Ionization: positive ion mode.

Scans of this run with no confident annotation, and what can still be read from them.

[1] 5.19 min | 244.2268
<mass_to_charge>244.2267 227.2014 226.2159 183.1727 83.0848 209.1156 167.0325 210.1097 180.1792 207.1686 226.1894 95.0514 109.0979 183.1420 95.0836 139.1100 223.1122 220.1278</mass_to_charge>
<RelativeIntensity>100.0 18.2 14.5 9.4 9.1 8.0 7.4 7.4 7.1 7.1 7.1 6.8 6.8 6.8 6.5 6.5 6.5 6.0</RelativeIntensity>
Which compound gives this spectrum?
Ion formula probably C14H30NO2+.

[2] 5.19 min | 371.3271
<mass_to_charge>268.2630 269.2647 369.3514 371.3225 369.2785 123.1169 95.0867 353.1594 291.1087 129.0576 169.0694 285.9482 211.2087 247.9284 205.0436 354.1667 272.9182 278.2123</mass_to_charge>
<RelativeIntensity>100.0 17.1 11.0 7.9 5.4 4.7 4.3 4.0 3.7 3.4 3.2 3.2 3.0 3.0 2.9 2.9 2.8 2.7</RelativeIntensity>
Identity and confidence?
The ion is C21H43N2O3+. A better scan would help confirm this. (p = 0.97).
Assigned peaks: 371.3225 C21H43N2O3+ precursor; 268.2630 C17H34NO+; 123.1169 C9H15+

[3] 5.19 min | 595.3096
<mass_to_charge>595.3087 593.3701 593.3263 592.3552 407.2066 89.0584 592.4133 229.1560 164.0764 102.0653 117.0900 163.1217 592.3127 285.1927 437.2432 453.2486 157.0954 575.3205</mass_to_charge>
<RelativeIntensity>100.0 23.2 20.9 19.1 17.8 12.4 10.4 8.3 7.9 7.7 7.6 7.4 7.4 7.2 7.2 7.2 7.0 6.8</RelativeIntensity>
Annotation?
Ion formula probably C30H44N4NaO7+. Another ion of the same compound would help confirm this. (p = 0.70).
Assigned peaks: 595.3087 C30H44N4NaO7+ precursor; 285.1927 C16H26N2NaO+; 229.1560 C14H22NaO+; 163.1217 C10H15N2+; 117.0900 C6H13O2+; 102.0653 C3H8N3O+

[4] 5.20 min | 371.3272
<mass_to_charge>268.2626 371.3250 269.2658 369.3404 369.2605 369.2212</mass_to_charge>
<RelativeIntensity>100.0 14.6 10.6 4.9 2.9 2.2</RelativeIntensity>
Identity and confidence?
The ion is C21H43N2O3+. A better scan would help confirm this. (p = 0.96).
Assigned peaks: 371.3250 C21H43N2O3+ precursor; 268.2626 C17H34NO+

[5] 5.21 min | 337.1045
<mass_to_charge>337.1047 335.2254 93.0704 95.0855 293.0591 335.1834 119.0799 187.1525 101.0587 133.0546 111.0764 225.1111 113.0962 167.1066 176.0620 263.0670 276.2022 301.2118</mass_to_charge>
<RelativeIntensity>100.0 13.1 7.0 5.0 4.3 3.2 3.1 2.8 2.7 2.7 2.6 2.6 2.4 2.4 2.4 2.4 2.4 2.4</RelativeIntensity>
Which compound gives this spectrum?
Ion formula probably C18H18NaO5+. A better scan would help confirm this.

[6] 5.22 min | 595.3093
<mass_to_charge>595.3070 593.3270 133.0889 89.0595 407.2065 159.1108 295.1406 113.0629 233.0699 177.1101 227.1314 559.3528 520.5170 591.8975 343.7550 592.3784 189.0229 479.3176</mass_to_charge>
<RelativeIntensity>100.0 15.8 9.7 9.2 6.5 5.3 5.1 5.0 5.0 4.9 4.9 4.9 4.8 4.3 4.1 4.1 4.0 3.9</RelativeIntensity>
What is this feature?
Ion formula probably C30H44N4NaO7+. Another ion of the same compound would help confirm this.

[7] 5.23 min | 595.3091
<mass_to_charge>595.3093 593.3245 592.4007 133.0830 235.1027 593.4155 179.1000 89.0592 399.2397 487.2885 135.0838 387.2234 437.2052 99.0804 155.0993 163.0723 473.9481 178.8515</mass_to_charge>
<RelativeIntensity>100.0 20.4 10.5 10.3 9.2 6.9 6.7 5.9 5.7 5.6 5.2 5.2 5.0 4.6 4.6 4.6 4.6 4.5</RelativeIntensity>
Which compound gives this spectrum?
Ion formula probably C30H44N4NaO7+. Another ion of the same compound would help confirm this.

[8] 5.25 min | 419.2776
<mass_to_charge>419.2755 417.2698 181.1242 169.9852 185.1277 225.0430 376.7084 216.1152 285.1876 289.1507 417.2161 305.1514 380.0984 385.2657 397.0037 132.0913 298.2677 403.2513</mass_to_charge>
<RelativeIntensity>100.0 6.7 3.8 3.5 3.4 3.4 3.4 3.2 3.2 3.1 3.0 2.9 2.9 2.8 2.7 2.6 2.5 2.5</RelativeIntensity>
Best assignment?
Ion formula probably C25H39O5+. A better scan would help confirm this.

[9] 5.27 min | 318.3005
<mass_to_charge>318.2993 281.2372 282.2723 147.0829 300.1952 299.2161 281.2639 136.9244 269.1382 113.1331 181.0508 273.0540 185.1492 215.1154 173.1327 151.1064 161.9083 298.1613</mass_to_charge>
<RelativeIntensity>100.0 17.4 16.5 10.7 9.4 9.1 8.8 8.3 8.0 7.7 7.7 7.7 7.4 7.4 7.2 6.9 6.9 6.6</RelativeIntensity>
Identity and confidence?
Ion formula probably C18H40NO3+.

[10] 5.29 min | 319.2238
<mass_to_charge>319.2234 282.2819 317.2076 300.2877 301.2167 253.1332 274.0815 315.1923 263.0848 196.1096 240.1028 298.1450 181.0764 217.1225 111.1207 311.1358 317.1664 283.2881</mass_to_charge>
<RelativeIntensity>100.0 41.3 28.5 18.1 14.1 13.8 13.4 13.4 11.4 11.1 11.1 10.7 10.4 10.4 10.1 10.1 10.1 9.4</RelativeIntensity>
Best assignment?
Ion formula probably C18H32NaO3+. Another ion of the same compound would help confirm this.

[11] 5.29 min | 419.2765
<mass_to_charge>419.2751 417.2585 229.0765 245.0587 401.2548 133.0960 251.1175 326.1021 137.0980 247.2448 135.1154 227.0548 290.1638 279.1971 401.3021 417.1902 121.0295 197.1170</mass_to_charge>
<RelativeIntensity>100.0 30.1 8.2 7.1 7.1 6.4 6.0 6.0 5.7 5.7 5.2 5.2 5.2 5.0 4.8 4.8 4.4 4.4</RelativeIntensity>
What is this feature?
By mass alone: 133.0960 C5H13N2O2+. No confident formula. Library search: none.

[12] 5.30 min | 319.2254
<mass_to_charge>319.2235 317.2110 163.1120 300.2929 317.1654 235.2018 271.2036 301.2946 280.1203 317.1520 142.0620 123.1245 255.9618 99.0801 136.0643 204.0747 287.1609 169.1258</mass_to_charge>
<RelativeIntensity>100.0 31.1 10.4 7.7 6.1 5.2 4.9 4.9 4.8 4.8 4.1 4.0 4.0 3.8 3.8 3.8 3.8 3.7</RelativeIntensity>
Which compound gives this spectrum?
By mass alone: 99.0801 C6H11O+. No confident formula. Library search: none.

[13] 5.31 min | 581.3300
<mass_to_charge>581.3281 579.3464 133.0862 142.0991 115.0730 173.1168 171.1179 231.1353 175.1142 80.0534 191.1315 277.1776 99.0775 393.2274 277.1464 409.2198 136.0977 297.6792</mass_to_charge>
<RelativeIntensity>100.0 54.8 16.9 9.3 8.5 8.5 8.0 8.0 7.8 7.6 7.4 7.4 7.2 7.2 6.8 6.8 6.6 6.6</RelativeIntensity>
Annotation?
By mass alone: 173.1168 C9H17O3+, 133.0862 C6H13O3+. Commonly read as 133.0862 (polyethylene glycol unit), though other structures fit. No confident formula. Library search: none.

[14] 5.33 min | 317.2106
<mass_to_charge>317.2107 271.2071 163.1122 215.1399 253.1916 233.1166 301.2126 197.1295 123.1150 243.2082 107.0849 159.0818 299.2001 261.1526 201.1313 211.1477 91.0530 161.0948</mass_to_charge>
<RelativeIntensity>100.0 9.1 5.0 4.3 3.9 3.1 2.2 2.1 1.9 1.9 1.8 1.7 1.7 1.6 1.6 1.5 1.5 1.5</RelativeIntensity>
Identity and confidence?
Ion C20H29O3+, likely [M+H]+ of C20H28O3; structure open.

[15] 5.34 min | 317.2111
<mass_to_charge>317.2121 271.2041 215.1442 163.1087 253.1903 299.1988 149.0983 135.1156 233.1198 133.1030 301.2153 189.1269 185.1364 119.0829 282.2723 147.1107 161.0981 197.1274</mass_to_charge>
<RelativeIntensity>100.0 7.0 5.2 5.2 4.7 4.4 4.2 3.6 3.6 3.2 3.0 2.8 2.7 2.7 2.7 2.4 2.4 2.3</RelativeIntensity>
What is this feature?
Precursor loses H2O to 299.1988, CH2O2 to 271.2041. By mass alone: 135.1156 C10H15+. No confident formula. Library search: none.
